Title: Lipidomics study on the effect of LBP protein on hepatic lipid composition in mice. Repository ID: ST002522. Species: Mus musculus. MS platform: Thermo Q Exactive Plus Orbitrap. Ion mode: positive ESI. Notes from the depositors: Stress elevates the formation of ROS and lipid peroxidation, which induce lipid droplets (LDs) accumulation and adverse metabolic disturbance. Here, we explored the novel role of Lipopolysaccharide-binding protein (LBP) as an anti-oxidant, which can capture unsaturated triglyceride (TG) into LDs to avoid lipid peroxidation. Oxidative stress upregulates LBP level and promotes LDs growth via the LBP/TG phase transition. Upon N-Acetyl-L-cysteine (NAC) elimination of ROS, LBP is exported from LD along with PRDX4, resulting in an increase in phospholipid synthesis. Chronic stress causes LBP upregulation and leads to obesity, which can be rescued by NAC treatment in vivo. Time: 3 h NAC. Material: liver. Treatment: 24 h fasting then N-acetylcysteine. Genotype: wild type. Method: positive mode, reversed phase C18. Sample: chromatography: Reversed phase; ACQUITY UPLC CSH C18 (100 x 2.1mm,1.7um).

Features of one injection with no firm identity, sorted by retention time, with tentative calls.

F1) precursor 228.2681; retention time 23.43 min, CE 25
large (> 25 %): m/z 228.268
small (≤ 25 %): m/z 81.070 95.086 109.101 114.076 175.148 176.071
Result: The ion is C15H34N+. A better scan would help confirm this. The spectrum may be mixed.

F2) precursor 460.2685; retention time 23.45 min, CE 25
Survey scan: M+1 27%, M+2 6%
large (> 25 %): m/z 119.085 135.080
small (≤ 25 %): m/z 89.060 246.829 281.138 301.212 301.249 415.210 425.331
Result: Ion formula probably C26H38NO6+. A better scan would help confirm this.
Annotated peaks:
- 281.138 C15H21O5+
- 135.080 C9H11O+
- 119.085 C9H11+

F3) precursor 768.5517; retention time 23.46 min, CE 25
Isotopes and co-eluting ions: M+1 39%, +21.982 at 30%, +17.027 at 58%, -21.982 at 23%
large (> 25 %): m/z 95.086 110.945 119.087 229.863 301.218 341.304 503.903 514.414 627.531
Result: The ion is C43H79NO8P+.

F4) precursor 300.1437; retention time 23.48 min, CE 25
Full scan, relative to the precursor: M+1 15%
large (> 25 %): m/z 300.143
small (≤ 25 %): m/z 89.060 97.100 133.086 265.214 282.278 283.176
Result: Ion formula probably C14H22NO6+. This spectrum alone may not be enough to confirm it.
Annotated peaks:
- 300.143 C14H22NO6+ precursor
- 133.086 C6H13O3+
- 97.100 C7H13+
- 89.060 C4H9O2+

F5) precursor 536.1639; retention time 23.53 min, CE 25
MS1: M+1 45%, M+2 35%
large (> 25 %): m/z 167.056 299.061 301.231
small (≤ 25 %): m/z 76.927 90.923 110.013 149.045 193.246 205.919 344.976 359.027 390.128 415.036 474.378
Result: Reads as siloxane background ion.

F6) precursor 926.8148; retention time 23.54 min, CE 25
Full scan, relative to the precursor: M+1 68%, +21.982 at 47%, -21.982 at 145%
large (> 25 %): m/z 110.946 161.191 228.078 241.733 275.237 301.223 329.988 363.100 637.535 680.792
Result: Ion formula probably C59H108NO6+.

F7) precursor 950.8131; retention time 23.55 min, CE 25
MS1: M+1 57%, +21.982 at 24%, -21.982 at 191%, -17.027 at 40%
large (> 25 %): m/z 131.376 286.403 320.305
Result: Ion formula probably C61H108NO6+. A better scan would help confirm this.

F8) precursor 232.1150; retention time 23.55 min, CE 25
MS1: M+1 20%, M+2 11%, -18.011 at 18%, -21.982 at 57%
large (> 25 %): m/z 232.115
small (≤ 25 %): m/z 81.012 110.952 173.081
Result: Ion formula probably C8H19NNaO5+. This ion alone may not settle the call.

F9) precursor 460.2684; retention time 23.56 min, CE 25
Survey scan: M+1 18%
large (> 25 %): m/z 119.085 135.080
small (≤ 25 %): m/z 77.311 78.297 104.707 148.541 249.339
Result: Ion formula probably C26H38NO6+. A better scan would help confirm this.
Annotated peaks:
- 135.080 C9H11O+
- 119.085 C9H11+

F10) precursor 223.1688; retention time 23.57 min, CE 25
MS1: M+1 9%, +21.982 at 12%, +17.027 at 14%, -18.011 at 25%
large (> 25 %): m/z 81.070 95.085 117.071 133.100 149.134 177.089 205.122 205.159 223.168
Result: Ion formula probably C14H23O2+.
Annotated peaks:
- 223.168 C14H23O2+ precursor
- 205.159 C14H21O+ (loss of H2O)
- 149.134 C11H17+ (loss of C3H6O2)
- 117.071 C9H9+
- 95.085 C7H11+
- 81.070 C6H9+
Chance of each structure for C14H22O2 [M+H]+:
- CC1CC(CC2CC2(C)C(=O)O)C2(C)CC12, p=0.09
- CC1CCC2(O)C(=O)CCC3C(C12)C3(C)C, p=0.04
- something else, p=0.87

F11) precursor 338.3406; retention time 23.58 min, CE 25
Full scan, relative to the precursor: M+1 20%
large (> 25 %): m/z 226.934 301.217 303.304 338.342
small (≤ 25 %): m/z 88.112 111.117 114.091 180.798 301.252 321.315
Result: C22H44NO+; most likely C22H43NO as [M+H]+. No structure assigned.

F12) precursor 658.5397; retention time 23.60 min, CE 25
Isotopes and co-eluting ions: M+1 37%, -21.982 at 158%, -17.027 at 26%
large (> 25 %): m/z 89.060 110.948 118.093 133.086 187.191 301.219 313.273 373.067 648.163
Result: The ion is C41H72NO5+. A better scan would help confirm this.

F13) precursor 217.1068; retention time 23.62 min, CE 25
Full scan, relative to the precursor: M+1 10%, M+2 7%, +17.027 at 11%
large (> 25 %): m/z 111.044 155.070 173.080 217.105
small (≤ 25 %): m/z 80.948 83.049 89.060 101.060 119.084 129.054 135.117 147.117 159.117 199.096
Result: Fragments with one fitting formula: 147.117 C11H15+, 111.044 C6H7O2+, 101.060 C5H9O2+, 89.060 C4H9O2+, 83.049 C5H7O+. No formula scored well. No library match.

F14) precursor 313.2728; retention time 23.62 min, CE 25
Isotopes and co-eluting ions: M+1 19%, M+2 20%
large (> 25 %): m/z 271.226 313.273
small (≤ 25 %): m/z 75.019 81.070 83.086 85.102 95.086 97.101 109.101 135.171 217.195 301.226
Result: The ion is C19H37O3+.
Annotated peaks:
- 313.273 C19H37O3+ precursor
- 217.195 C16H25+ (loss of C3H12O3)
- 109.101 C8H13+
- 97.101 C7H13+
- 95.086 C7H11+
- 85.102 C6H13+
- 83.086 C6H11+
- 81.070 C6H9+

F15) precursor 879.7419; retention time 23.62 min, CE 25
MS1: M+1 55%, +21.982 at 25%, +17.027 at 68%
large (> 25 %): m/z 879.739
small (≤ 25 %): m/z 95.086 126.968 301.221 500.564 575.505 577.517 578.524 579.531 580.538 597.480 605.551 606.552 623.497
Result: The ion is C55H100NaO6+. A better scan would help confirm this.

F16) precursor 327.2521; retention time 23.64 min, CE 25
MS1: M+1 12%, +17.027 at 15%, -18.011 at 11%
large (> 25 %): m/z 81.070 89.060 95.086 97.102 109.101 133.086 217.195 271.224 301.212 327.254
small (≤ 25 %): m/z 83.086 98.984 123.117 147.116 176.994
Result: Ion formula probably C19H35O4+.
Annotated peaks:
- 327.254 C19H35O4+ precursor
- 217.195 C16H25+
- 123.117 C9H15+
- 109.101 C8H13+
- 97.102 C7H13+
- 95.086 C7H11+
- 83.086 C6H11+
- 81.070 C6H9+

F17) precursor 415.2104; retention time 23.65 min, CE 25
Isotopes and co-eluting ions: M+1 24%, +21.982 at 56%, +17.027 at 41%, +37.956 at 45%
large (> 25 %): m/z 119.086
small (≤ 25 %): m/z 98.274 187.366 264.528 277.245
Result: Ion formula probably C24H31O6+. A better scan would help confirm this.
Annotated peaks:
- 119.086 C9H11+
Chance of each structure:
- Schizandrin, COc1cc2c(c(OC)c1OC)-c1c(cc(OC)c(OC)c1OC)CC(C)(O)C(C)C2 as [M+H-H2O]+, p=0.23
- Dimethyldibenzylidene sorbitol, Cc1ccc(C2OC3COC(c4ccc(C)c(C)c4)OC3C(C(O)CO)O2)cc1C as [M+H]+, p=0.05
- CCc1ccc(C2OC3COC(c4ccc(CC)cc4)OC3C(C(O)CO)O2)cc1 as [M+H]+, p=0.03
- something else, p=0.69

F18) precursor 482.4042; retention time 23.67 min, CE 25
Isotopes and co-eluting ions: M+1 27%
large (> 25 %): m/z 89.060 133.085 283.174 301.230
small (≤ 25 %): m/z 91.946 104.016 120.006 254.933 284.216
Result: Ion formula probably C25H56NO7+.

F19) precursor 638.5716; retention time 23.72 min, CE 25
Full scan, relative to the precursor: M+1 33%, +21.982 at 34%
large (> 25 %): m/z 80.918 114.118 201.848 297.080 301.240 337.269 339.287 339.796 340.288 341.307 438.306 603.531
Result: Ion formula probably C39H76NO5+.

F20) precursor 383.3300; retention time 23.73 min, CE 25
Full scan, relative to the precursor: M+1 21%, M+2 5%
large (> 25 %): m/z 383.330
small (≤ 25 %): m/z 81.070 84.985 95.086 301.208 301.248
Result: The ion is C27H43O+. A better scan would help confirm this.

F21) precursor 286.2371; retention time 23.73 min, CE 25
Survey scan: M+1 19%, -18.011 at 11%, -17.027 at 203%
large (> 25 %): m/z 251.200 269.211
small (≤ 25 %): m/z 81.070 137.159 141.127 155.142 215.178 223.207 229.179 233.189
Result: C16H32NO3+; most likely C16H28O3 as [M+NH4]+. No structure assigned.
Annotated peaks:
- 269.211 C16H29O3+ (loss of NH3)
- 251.200 C16H27O2+ (loss of H2O + NH3)
- 141.127 C9H17O+
- 81.070 C6H9+

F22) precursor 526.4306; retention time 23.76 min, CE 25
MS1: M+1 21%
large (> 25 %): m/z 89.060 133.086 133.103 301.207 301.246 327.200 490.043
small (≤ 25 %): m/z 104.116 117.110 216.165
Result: Ion formula probably C27H60NO8+.
Annotated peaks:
- 327.200 C14H31O8+
Chance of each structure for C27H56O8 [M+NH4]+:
- CCCCCCCCCCCCCOCCOCCOCCOCCOCCOCCOCCO, p=0.15
- something else, p=0.85
